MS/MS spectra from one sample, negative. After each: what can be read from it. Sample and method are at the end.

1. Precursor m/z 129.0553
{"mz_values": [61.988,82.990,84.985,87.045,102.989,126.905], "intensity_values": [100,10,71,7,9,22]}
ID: Ion formula C6H9O3-; adduct and structure open. Some main peaks are unassigned, so the spectrum may be mixed. The spectrum may be mixed. Observed at 7.4 min. CE 40.

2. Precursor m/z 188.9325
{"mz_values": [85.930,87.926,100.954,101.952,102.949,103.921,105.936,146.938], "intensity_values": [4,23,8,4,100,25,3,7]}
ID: Reads as inorganic or metal-containing ion. (p = 0.80). Observed at 7.4 min. CE 40.

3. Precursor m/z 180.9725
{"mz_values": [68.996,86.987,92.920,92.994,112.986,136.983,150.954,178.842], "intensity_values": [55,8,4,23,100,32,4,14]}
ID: [M-H+HCOONa]- of C2HF3O2, probably Trifluoroacetic acid, O=C(O)C(F)(F)F. This ion alone may not settle the call. (p = 0.72). Observed at 7.4 min. CE 40.
Peak formulas, by exact mass: 68.996 = CF3-; 86.987 = CHFNaO2-; 112.986 = C2F3O2-; 136.983 = C2HF3NaO2-

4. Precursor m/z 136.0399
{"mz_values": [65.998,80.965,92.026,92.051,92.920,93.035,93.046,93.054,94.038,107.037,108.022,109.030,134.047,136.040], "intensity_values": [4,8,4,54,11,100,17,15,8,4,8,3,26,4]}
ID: Mass differences fit HNCO to 93.035, CO2 to 92.051. Formula: undetermined. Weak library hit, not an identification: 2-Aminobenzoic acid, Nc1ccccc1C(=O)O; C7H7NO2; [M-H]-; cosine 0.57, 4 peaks. The spectrum may be mixed. Observed at 7.4 min. CE 40.

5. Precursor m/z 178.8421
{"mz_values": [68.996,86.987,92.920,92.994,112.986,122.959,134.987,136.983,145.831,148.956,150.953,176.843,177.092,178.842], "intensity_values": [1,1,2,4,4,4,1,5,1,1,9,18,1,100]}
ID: Reads as inorganic or metal-containing ion. (p = 0.80). Observed at 7.4 min. CE 40.

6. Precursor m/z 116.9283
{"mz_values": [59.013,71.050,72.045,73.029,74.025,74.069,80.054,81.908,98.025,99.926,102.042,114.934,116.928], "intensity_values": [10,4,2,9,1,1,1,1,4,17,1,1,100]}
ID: Formula: undetermined. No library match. Observed at 7.4 min. CE 40.

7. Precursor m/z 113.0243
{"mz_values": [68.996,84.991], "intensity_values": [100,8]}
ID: Ion formula probably C5H5O3-. Some main peaks are unassigned, so the spectrum may be mixed. The spectrum may be mixed. Observed at 7.4 min. CE 40.

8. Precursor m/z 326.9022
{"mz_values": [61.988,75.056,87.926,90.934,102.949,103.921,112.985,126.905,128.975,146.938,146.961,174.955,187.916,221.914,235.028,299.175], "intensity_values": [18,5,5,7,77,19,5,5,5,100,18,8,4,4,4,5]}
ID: Reads as inorganic or metal-containing ion. (p = 0.80). Observed at 7.4 min. CE 40.

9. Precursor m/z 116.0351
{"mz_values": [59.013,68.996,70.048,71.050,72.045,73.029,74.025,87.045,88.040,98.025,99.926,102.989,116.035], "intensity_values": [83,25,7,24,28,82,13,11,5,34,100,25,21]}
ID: Ion C4H6NO3-, likely [M-H]- of C4H7NO3; structure open. (p = 0.86). Observed at 7.4 min. CE 40.
Candidates for C4H7NO3 [M-H]-, with the chance of each: 0.30 Succinamic acid, NC(=O)CCC(=O)O; 0.05 4-hydroxy-5-methyl-1,3-oxazolidin-2-one, CC1OC(=O)NC1O; 0.65 not listed
Peak formulas, by exact mass: 59.013 = C2H3O2-; 72.045 = C3H6NO-; 73.029 = C3H5O2-; 74.025 = C2H4NO2-; 88.040 = C3H6NO2-; 98.025 = C4H4NO2-; 116.035 = C4H6NO3- (precursor)

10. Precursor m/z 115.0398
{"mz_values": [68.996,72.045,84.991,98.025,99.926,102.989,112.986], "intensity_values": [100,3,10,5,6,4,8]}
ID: Ion formula probably C5H7O3-. This ion alone may not settle the call. Some main peaks are unassigned, so the spectrum may be mixed. The spectrum may be mixed. Observed at 7.4 min. CE 40.

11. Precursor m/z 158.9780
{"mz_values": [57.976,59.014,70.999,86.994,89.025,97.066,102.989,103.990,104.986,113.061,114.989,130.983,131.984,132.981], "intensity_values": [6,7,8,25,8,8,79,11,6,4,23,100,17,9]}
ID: Mass differences fit CO to 130.983, CO2 to 114.989. Formula: undetermined. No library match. Observed at 7.4 min. CE 40.

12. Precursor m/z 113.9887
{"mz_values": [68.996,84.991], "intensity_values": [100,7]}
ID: [M-H]- of C2HF3O2, probably Trifluoroacetic acid, O=C(O)C(F)(F)F. What was isolated is the M+1 isotope of that ion. (p = 0.76). Observed at 7.5 min. CE 40.

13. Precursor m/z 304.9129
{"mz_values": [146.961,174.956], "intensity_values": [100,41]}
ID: Reads as inorganic or metal-containing ion. (p = 0.80). Observed at 7.5 min. CE 40.

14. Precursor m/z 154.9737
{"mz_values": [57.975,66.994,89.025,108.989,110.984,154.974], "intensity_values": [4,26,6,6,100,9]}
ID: Mass differences fit CO2 to 110.984. Formula: undetermined. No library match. Observed at 7.5 min. CE 40.

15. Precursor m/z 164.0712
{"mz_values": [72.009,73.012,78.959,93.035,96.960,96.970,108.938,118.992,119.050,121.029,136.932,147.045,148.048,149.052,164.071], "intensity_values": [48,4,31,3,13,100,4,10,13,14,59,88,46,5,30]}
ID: Mass differences fit NH3 to 147.045, CH3NO to 119.050. Formula: undetermined. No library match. Observed at 7.5 min. CE 40.

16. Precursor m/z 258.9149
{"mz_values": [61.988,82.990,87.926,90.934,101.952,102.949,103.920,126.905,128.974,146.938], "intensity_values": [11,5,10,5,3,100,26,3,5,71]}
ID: Reads as inorganic or metal-containing ion. (p = 0.80). Observed at 7.5 min. CE 40.

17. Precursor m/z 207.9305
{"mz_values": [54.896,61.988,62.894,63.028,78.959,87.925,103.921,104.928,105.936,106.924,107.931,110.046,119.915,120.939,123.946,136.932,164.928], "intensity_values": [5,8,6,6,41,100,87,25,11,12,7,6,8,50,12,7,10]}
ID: Reads as inorganic or metal-containing ion. (p = 0.80). Observed at 7.5 min. CE 40.

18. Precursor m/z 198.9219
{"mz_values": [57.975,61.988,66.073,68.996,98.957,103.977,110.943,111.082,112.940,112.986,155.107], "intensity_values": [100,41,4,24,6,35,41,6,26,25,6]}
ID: Reads as inorganic or metal-containing ion. (p = 0.80). Observed at 7.5 min. CE 40.

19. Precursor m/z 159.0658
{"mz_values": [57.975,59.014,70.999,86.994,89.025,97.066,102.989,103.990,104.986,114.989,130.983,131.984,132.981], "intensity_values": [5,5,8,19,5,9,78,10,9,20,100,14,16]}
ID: Ion formula probably C7H11O4-. This spectrum alone may not be enough to confirm it. Some main peaks are unassigned, so the spectrum may be mixed. The spectrum may be mixed. Observed at 7.5 min. CE 40.

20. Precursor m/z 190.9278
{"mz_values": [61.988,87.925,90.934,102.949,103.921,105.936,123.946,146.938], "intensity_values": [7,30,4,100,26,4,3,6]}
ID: Reads as inorganic or metal-containing ion. (p = 0.80). Observed at 7.5 min. CE 40.

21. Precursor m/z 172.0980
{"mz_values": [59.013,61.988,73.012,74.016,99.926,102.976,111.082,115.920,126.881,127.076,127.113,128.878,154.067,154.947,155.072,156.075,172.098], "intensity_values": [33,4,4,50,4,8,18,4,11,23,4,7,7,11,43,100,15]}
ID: Mass differences fit NH3 to 155.072, CH3NO to 127.076. Formula: undetermined. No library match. Observed at 7.5 min. CE 40.

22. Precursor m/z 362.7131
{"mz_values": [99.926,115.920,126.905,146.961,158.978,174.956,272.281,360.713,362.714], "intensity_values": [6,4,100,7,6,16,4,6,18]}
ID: Reads as inorganic or metal-containing ion. (p = 0.80). Observed at 7.5 min. CE 40.

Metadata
Organism or sample type: Caenorhabditis elegans
Run details: treatment: heat shock; method: negative mode; fraction: 4-4.5 min; fractionation: fraction 4-4.5 min
Title: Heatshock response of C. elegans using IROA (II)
